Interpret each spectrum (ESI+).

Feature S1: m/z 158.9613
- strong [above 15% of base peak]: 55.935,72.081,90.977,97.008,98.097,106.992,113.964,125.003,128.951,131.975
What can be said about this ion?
Probably not a sample metabolite as such: iron adduct ion, FeC3H5NO3+. A better scan would help confirm this. Confidence 0.94. Eluted at 3.4 min.

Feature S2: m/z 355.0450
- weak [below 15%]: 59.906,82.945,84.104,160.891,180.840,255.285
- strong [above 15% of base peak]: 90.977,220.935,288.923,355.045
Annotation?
Likely inorganic or metal-containing ion. Confidence 0.80. Eluted at 3.4 min.

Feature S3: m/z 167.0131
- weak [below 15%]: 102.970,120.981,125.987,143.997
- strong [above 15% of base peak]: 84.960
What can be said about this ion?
Likely inorganic or metal-containing ion. Confidence 0.80. Eluted at 3.4 min.

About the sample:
Organism listed for the study: Homo sapiens
MS platform: Q Exactive
Data set: U19 T1000 Serum Untargeted Metabolomics
